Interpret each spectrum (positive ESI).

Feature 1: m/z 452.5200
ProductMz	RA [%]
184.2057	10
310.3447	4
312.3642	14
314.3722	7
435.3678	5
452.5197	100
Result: Tentatively tris-decyl(methyl)azanium, CCCCCCCCCC[N+](C)(CCCCCCCCCC)CCCCCCCCCC or a related isomer (C31H66N, [M]+). Class: Organonitrogen compounds. Retention 12.0 min.
Chance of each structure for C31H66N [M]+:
tris-decyl(methyl)azanium, CCCCCCCCCC[N+](C)(CCCCCCCCCC)CCCCCCCCCC: 0.55
methyl-tris(8-methylnonyl)azanium, CC(C)CCCCCCC[N+](C)(CCCCCCCC(C)C)CCCCCCCC(C)C: 0.08
decyl(triheptyl)azanium, CCCCCCCCCC[N+](CCCCCCC)(CCCCCCC)CCCCCCC: 0.07
not listed: 0.30
Annotated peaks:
184.2057 C12H26N+
312.3642 C21H46N+ (loss of C10H20)
452.5197 C31H66N+ (precursor)

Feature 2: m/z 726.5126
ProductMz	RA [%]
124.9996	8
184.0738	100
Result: A weak lead: PC 32:4, C40H72NO8P, [M+H]+. Retention 14.1 min.

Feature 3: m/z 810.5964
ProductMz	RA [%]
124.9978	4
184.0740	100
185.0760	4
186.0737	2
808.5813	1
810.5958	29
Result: Probably PC 38:4, C46H84NO8P, as [M+H]+. A better scan would help confirm this. Retention 13.0 min.

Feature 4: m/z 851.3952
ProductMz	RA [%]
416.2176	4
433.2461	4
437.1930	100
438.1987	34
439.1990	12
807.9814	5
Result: Tentative composition C48H60NaO12+. Retention 7.1 min.

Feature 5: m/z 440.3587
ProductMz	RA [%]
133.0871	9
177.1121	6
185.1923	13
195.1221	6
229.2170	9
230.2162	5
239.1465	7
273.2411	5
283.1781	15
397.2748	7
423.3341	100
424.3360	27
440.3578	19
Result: Tentatively CCCCCCCCCCOCCOCCOCCOCCOCCOCCO or a related isomer (C22H46O7, [M+NH4]+). Class: Organooxygen compounds. Retention 8.0 min.
Chance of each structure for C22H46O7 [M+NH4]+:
CCCCCCCCCCOCCOCCOCCOCCOCCOCCO: 0.59
CC(C)CCCCCCCOCCOCCOCCOCCOCCOCCO: 0.05
CCCCCC(CCC)COCCOCCOCCOCCOCCOCCO: 0.03
not listed: 0.33
Annotated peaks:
133.0871 C6H13O3+
177.1121 C8H17O4+
185.1923 C12H25O+
195.1221 C8H19O5+
229.2170 C14H29O2+
283.1781 C12H27O7+ (loss of C10H23N)
423.3341 C22H47O7+ (loss of NH3)
440.3578 C22H50NO7+ (precursor)

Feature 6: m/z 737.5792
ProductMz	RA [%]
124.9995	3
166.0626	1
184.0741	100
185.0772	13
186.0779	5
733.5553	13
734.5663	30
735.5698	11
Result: Tentative composition C39H82N2O8P+. This ion alone may not settle the call. Retention 17.0 min.

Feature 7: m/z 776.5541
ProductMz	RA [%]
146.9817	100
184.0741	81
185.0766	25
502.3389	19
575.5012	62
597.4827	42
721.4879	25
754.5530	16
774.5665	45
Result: Tentative composition C45H79NO7P+. A better scan would help confirm this. Much of the strong signal is not assigned to this ion. Retention 11.1 min.

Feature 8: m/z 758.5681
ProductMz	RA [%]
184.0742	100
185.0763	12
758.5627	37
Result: Probably PC 34:2, C42H80NO8P, as [M+H]+. A better scan would help confirm this. Retention 8.1 min.

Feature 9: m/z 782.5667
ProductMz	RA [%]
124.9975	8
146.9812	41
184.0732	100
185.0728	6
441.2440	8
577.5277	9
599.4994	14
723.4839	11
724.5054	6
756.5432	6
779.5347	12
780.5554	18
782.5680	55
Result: Tentative composition C44H81NO8P+. Class: Glycerophospholipids. Retention 15.3 min.
Annotated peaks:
441.2440 C23H38O6P+
782.5680 C44H81NO8P+ (precursor)

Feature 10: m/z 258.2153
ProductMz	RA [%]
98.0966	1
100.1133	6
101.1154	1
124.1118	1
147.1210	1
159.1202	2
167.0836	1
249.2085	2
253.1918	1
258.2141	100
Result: Fragments with one fitting formula: 98.0966 C6H12N+. Retention 4.3 min.

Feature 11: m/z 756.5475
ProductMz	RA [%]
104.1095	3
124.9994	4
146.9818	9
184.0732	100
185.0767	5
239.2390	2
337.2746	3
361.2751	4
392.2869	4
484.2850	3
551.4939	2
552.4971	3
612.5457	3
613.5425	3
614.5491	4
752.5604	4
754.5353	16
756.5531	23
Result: Tentative composition C42H79NO8P+. A better scan would help confirm this. Retention 12.3 min.

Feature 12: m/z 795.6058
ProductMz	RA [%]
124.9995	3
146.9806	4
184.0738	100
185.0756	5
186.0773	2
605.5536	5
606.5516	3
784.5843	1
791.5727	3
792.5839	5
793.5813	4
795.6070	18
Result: Tentative composition C46H85NO7P+. The selected precursor is its M+1 isotope peak. Retention 11.6 min.

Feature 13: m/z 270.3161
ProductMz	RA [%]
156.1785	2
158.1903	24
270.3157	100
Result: Composition C18H40N+; not identified further. Class: Organonitrogen compounds. May be an in-source fragment. Retention 7.6 min.
Annotated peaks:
158.1903 C10H24N+ (loss of C8H16)
270.3157 C18H40N+ (precursor)

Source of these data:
Organism: Homo sapiens
MS platform: maXis
Clinical group: cystic fibrosis
Material: lung tissue
Extract: ethyl acetate:methanol:water 2:2:1
Dataset: Cystic Fibrosis Human lung tissue
